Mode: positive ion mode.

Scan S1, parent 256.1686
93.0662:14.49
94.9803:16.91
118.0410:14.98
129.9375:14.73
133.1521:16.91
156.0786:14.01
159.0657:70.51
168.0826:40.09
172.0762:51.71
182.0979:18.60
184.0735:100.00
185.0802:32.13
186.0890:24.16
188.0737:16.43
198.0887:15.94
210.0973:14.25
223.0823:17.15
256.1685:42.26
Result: Not annotated. RT 5.8 min.

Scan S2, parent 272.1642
60.9227:9.47
108.0860:8.93
143.0753:8.80
159.0671:100.00
160.0655:15.56
172.0763:63.33 (C11H10NO+)
173.0822:19.62
177.0408:17.05
183.0693:16.92
184.0727:25.29
196.0846:15.70
197.0739:9.06
198.0902:13.54 (C13H12NO+ loss of C4H10O)
200.1062:9.74 (C13H14NO+ loss of C4H8O)
201.0804:9.47
212.1113:9.34
216.1078:9.74
272.1634:42.90 (precursor)
Result: Likely formula C17H21NO2 ([M+H]+, ion C17H22NO2+). Likely class: Quinolines and derivatives. (p = 0.82). RT 4.9 min.

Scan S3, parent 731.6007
86.0959:6.59 (C5H12N+)
97.1023:6.16
143.1060:6.76 (C8H15O2+)
146.9813:13.77
155.0092:5.99
184.0716:100.00
185.0767:11.04
209.1165:7.10 (C12H17O3+)
213.2532:6.93
264.2740:12.83
337.2744:7.70
339.2876:17.63 (C21H39O3+)
392.2896:11.63 (C20H43NO4P+)
496.3295:7.01
589.5486:7.01
589.6023:6.07 (C39H77N2O+)
591.5421:9.33
592.5546:6.93
Result: Ion formula probably C41H84N2O6P+. (p = 0.90). RT 9.0 min.

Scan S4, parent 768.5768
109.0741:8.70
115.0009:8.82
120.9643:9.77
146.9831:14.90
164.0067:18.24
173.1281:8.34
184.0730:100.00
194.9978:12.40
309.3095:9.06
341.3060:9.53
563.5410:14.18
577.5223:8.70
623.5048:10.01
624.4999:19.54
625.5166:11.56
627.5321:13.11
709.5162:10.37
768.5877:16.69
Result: Fragments with one fitting formula: 115.0009 C4H3O4+. RT 9.4 min.

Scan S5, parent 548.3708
86.0959:11.89 (C5H12N+)
103.0736:14.62 (C5H11O2+)
103.1200:12.48
104.1067:15.01 (C5H14NO+)
104.1278:11.69
106.0761:13.26
124.0332:13.45
159.0057:12.28 (C2H8O6P+)
184.0722:100.00
210.9717:12.08
244.1423:13.45
286.1335:11.69
291.2742:11.69
341.3000:14.23
376.0831:14.43
445.2370:12.48
517.0051:11.89
548.3673:17.35 (precursor)
Result: Ion formula probably C28H55NO7P+. (p = 0.84). RT 7.1 min.

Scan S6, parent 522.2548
120.0825:16.41
170.2108:14.64
201.1225:19.07 (C9H17N2O3+)
205.1025:16.63
227.1016:43.46 (C10H15N2O4+)
237.0845:14.64
262.1423:18.63 (C15H20NO3+)
286.1069:21.29
302.1470:100.00
303.1470:17.74
343.0897:18.63 (C12H15N4O8+)
371.1938:19.96
389.2103:19.07
399.1864:16.63 (C17H27N4O7+)
407.1709:16.19
417.2099:18.63 (C21H29N4O5+)
425.2041:15.75
503.7308:16.19
Result: Ion formula probably C24H36N5O8+. The call may need more than this one scan. (p = 0.78). RT 4.2 min.

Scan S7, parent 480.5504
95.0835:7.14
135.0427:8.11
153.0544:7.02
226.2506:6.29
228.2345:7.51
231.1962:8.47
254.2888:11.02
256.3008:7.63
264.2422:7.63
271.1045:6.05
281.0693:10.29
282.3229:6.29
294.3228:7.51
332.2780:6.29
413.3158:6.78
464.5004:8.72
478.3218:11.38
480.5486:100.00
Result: Ion formula probably C33H70N+. RT 9.7 min.

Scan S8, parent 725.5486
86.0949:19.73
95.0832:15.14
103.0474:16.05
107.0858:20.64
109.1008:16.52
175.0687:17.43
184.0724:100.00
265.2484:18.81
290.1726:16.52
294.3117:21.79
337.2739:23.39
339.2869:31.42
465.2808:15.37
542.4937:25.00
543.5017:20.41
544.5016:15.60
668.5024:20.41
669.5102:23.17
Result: Fragments with one fitting formula: 109.1008 C8H13+, 107.0858 C8H11+, 86.0949 C5H12N+. RT 8.8 min.

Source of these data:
Species named by the depositors: Homo sapiens
Acquired on: maXis
Preparation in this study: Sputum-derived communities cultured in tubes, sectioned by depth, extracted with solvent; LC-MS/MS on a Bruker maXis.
Sample: material: sputum culture section
Title: 3D WinCF Tubes
MassIVE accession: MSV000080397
